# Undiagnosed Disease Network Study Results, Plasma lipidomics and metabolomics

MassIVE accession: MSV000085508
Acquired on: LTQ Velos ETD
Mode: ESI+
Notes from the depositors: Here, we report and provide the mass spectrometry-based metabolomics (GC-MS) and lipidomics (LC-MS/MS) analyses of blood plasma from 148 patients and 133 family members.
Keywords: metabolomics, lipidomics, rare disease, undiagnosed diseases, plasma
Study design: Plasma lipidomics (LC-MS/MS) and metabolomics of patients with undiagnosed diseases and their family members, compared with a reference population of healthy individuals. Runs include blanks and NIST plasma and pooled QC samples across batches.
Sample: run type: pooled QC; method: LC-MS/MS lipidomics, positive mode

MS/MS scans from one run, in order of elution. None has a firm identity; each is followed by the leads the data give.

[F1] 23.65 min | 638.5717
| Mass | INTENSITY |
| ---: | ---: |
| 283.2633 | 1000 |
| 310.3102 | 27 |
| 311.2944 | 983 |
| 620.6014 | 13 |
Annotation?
Ion formula probably C39H76NO5+. (p = 0.69).
Peak formulas, by exact mass: 311.2944 C20H39O2+; 283.2633 C18H35O2+

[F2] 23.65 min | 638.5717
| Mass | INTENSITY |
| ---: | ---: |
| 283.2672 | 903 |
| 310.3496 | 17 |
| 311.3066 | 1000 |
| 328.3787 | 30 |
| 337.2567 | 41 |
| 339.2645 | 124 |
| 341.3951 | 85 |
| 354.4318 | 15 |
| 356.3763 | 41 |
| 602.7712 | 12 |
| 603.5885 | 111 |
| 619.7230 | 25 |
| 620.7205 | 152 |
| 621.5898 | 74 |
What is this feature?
Ion formula probably C39H76NO5+. A better scan would help confirm this. Some main peaks are unassigned, so the spectrum may be mixed.

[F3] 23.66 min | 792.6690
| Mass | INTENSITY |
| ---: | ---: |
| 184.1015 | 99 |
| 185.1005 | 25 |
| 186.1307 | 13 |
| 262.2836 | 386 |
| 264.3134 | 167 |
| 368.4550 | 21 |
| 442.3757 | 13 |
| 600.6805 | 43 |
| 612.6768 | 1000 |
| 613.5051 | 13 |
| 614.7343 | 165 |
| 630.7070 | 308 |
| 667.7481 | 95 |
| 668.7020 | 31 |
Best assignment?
The ion is C48H90NO7+. A better scan would help confirm this.

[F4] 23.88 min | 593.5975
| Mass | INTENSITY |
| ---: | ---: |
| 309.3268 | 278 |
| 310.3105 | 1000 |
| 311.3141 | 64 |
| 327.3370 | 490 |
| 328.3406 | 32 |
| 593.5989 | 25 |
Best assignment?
Likely CCCCCCCCCCCCCCCCCC(=O)NCCNC(=O)CCCCCCCCCCCCCCCCC or a close isomer (C38H76N2O2, [M+H]+). Class: Fatty Acyls. (p = 0.75).
Ranked candidates for C38H76N2O2 [M+H]+: CCCCCCCCCCCCCCCCCC(=O)NCCNC(=O)CCCCCCCCCCCCCCCCC (0.75); other (0.25)
Peak formulas, by exact mass: 593.5989 C38H77N2O2+ precursor; 327.3370 C20H43N2O+; 310.3105 C20H40NO+; 309.3268 C20H41N2+

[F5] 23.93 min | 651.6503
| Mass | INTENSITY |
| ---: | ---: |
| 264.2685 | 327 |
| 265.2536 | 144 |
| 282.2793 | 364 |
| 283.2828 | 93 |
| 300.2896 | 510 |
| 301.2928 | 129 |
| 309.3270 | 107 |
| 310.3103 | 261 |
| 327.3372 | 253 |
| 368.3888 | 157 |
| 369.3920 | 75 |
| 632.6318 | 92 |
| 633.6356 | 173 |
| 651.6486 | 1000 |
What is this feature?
Likely inorganic or metal-containing ion. A better scan would help confirm this. (p = 0.78)

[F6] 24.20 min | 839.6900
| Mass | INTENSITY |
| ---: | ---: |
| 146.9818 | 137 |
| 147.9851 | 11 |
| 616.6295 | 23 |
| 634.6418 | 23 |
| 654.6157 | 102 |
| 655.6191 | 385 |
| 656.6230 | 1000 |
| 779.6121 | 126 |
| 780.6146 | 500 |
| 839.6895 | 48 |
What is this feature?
A weak lead: SM 42:1;O2, C47H95N2O6P, [M+Na]+. The selected precursor is its M+2 isotope peak. (p = 0.56)

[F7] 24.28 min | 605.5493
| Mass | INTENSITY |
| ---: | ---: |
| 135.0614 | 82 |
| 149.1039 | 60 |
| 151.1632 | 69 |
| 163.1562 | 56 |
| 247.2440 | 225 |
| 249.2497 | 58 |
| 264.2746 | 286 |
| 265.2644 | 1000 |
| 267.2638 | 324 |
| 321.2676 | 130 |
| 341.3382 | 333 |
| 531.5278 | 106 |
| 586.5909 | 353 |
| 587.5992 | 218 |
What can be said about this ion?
Ion formula probably C39H73O4+. Some main peaks are unassigned, so the spectrum may be mixed.

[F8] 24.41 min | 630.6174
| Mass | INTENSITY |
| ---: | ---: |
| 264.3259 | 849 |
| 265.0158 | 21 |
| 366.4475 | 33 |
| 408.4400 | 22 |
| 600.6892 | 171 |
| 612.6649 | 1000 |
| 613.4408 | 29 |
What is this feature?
The ion is C42H80NO2+. A better scan would help confirm this. Some main peaks are unassigned, so the spectrum may be mixed.

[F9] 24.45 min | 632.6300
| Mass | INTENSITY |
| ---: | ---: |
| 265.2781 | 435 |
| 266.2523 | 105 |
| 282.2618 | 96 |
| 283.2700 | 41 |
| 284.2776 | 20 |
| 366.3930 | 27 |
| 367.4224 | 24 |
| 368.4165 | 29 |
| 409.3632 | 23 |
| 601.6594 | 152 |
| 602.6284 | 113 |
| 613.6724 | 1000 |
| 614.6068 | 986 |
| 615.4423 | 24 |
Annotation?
Likely inorganic or metal-containing ion. A better scan would help confirm this. (p = 0.78)

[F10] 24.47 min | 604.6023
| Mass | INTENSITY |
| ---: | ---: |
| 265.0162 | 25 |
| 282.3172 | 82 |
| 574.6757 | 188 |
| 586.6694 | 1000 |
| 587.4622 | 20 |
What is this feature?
Ion formula probably C40H78NO2+. A better scan would help confirm this. Some main peaks are unassigned, so the spectrum may be mixed.

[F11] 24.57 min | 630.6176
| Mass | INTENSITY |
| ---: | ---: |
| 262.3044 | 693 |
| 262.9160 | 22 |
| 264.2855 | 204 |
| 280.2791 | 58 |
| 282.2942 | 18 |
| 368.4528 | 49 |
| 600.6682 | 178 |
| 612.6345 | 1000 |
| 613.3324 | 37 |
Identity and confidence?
The ion is C42H80NO2+. A better scan would help confirm this. Some main peaks are unassigned, so the spectrum may be mixed.

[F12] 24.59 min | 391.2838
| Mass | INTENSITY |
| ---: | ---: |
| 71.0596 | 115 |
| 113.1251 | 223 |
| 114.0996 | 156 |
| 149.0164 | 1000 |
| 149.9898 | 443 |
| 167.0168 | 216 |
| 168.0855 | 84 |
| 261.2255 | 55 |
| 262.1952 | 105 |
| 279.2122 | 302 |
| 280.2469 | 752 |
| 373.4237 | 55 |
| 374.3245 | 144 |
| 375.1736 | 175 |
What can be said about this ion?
The ion is C24H39O4+. A better scan would help confirm this. Some main peaks are unassigned, so the spectrum may be mixed.

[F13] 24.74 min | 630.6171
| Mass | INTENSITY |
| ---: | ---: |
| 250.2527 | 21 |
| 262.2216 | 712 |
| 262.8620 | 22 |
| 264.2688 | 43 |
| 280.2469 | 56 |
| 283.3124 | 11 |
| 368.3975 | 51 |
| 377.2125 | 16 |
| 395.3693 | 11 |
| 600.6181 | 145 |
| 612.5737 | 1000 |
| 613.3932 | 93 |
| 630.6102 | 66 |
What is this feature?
The ion is C42H80NO2+. A better scan would help confirm this. Some main peaks are unassigned, so the spectrum may be mixed.

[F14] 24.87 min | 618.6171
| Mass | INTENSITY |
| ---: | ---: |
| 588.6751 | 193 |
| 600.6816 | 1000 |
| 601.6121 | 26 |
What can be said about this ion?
Ion formula probably C41H80NO2+. A better scan would help confirm this. Some main peaks are unassigned, so the spectrum may be mixed.

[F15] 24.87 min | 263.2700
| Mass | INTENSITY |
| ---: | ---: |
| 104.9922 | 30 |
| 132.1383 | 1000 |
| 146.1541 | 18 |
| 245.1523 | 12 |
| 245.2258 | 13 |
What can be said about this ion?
Ion formula probably C14H35N2O2+. (p = 0.74).
Peak formulas, by exact mass: 132.1383 C7H18NO+ (loss of C7H17NO)
